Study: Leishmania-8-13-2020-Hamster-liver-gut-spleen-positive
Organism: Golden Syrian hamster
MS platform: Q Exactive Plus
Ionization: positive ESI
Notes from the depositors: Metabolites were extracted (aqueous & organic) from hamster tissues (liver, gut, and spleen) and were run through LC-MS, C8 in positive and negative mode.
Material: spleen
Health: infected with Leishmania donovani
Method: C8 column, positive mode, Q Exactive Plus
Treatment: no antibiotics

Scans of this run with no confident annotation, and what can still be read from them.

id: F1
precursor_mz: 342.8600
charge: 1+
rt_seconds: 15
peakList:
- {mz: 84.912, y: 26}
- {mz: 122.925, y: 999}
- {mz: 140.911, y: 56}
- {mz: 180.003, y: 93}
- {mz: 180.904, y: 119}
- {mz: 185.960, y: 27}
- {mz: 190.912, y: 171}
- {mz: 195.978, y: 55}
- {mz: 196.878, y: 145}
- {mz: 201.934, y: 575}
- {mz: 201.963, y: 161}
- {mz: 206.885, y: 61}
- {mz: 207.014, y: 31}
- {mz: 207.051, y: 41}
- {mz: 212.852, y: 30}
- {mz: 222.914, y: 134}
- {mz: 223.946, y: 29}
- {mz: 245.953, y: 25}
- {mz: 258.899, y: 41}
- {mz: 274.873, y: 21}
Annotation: Likely inorganic or metal-containing ion. Confidence 0.65.

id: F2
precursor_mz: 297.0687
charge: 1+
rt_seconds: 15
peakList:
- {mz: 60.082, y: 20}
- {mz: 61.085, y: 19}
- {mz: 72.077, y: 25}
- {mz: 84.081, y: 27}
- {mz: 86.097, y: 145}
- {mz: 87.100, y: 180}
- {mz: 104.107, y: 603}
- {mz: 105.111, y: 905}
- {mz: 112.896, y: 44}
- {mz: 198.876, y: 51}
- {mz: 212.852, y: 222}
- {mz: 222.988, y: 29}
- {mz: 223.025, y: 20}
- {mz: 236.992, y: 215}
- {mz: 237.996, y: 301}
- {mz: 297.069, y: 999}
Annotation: Ion formula probably C8H20KNO6P+. The selected precursor is its M+1 isotope peak.

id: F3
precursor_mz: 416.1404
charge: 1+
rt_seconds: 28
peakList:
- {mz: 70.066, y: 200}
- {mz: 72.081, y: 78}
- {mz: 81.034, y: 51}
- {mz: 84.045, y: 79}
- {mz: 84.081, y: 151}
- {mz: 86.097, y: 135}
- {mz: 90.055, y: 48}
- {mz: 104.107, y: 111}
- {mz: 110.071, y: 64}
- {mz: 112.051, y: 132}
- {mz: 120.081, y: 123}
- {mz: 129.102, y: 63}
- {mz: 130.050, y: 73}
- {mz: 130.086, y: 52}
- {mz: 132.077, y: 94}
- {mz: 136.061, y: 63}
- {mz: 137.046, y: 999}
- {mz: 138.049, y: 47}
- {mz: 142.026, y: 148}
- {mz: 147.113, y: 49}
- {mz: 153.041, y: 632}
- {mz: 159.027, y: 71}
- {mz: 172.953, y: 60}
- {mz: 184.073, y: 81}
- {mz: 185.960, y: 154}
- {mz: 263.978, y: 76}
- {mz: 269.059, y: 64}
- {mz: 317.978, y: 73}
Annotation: Small ions: 130.050 C5H8NO3+, 120.081 C8H10N+, 112.051 C4H6N3O+, 110.071 C5H8N3+, 104.107 C5H14NO+, 86.097 C5H12N+, 84.081 C5H10N+, 84.045 C4H6NO+, 81.034 C5H5O+, 72.081 C4H10N+, 70.066 C4H8N+. Tentative formulas, best first: C15H22N5O9+ (score 0.25, explains 84%). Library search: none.

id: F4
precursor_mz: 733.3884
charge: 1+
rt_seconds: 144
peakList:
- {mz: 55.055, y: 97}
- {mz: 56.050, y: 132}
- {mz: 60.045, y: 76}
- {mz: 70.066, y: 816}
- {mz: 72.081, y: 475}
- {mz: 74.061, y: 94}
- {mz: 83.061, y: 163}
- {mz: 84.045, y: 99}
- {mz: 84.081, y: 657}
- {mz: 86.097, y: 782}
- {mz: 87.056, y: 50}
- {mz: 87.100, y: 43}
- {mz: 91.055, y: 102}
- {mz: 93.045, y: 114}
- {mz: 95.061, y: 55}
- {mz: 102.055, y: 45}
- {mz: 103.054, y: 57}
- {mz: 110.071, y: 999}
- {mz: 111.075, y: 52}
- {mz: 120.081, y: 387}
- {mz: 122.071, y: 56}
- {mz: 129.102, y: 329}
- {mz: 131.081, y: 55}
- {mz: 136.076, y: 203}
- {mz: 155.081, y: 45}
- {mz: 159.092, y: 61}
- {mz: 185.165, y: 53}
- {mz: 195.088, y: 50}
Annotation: Small ions: 159.092 C10H11N2+, 131.081 C5H11N2O2+, 122.071 C6H8N3+, 120.081 C8H10N+, 110.071 C5H8N3+, 103.054 C8H7+, 95.061 C5H7N2+, 93.045 C5H5N2+, 91.055 C7H7+, 87.056 C3H7N2O+, 86.097 C5H12N+, 84.081 C5H10N+, 84.045 C4H6NO+, 83.061 C4H7N2+, 74.061 C3H8NO+, 72.081 C4H10N+, 70.066 C4H8N+, 60.045 C2H6NO+, 56.050 C3H6N+, 55.055 C4H7+. No confident formula. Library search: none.

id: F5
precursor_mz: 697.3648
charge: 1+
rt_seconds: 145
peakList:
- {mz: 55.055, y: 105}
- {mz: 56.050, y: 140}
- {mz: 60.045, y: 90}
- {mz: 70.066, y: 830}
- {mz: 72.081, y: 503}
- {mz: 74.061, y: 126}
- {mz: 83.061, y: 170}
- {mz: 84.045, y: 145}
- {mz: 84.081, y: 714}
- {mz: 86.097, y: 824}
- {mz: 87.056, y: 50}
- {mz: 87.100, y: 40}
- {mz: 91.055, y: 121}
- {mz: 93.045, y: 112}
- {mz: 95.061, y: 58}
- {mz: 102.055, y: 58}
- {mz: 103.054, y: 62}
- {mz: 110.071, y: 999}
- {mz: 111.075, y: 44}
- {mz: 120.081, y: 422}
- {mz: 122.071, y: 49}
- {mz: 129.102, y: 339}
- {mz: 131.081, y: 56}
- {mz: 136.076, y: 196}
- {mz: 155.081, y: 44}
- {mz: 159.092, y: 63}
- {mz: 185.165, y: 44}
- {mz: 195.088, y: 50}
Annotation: Small ions: 159.092 C10H11N2+, 131.081 C5H11N2O2+, 120.081 C8H10N+, 110.071 C5H8N3+, 103.054 C8H7+, 102.055 C4H8NO2+, 95.061 C5H7N2+, 93.045 C5H5N2+, 91.055 C7H7+, 87.056 C3H7N2O+, 86.097 C5H12N+, 84.081 C5H10N+, 84.045 C4H6NO+, 83.061 C4H7N2+, 74.061 C3H8NO+, 72.081 C4H10N+, 70.066 C4H8N+, 60.045 C2H6NO+, 56.050 C3H6N+, 55.055 C4H7+. No confident formula. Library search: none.

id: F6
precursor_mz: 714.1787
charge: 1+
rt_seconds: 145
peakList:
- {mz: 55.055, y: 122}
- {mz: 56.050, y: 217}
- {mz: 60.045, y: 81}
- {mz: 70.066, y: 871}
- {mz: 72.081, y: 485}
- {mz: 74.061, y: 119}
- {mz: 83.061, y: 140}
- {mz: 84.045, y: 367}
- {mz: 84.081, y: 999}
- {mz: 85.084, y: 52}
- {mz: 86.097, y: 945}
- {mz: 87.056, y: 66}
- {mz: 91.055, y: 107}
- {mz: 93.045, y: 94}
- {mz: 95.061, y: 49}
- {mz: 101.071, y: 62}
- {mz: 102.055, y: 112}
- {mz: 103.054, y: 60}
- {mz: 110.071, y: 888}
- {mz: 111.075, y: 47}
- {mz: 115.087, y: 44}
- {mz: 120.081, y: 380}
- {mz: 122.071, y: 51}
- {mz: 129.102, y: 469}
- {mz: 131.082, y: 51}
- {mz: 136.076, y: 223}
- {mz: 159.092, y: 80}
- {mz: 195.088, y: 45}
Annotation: Small ions: 159.092 C10H11N2+, 131.082 C5H11N2O2+, 122.071 C6H8N3+, 120.081 C8H10N+, 110.071 C5H8N3+, 103.054 C8H7+, 102.055 C4H8NO2+, 101.071 C4H9N2O+, 93.045 C5H5N2+, 91.055 C7H7+, 87.056 C3H7N2O+, 86.097 C5H12N+, 84.081 C5H10N+, 84.045 C4H6NO+, 83.061 C4H7N2+, 74.061 C3H8NO+, 72.081 C4H10N+, 70.066 C4H8N+, 60.045 C2H6NO+, 56.050 C3H6N+, 55.055 C4H7+. Tentative formulas, best first: C20H36N5O23+ (score 0.13, explains 100%). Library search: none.

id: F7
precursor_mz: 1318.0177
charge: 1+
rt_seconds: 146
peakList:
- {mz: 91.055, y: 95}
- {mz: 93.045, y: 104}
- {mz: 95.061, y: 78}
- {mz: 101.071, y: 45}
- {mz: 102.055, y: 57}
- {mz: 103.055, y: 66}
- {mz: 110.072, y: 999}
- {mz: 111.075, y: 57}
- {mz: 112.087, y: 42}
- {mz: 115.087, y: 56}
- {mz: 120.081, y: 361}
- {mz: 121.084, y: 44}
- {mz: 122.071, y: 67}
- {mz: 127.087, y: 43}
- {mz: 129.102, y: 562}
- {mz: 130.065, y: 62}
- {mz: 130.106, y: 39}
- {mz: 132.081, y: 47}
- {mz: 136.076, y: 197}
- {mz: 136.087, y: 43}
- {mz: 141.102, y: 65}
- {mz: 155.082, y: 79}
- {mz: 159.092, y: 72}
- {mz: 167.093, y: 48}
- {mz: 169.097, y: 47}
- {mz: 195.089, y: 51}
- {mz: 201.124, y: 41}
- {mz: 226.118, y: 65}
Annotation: Small ions: 159.092 C10H11N2+, 130.065 C9H8N+, 122.071 C6H8N3+, 120.081 C8H10N+, 115.087 C5H11N2O+, 110.072 C5H8N3+, 103.055 C8H7+, 102.055 C4H8NO2+, 95.061 C5H7N2+, 93.045 C5H5N2+, 91.055 C7H7+. No confident formula. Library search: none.

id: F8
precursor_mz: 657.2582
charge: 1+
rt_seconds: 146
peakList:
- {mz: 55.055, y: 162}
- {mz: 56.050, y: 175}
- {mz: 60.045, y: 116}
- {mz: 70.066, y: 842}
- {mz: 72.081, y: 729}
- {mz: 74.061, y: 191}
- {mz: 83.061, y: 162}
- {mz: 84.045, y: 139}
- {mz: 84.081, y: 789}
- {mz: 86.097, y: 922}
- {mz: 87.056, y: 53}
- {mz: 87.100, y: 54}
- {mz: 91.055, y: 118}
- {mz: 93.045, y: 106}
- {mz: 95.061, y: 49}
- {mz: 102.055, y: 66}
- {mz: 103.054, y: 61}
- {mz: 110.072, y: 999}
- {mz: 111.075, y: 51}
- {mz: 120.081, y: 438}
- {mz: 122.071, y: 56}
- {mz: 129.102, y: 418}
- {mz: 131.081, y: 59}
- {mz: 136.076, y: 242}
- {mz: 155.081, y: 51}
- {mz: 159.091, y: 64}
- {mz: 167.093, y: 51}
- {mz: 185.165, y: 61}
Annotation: Small ions: 159.091 C10H11N2+, 131.081 C5H11N2O2+, 122.071 C6H8N3+, 120.081 C8H10N+, 110.072 C5H8N3+, 103.054 C8H7+, 102.055 C4H8NO2+, 93.045 C5H5N2+, 91.055 C7H7+, 87.056 C3H7N2O+, 86.097 C5H12N+, 84.081 C5H10N+, 84.045 C4H6NO+, 83.061 C4H7N2+, 74.061 C3H8NO+, 72.081 C4H10N+, 70.066 C4H8N+, 60.045 C2H6NO+, 56.050 C3H6N+, 55.055 C4H7+. No confident formula. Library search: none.
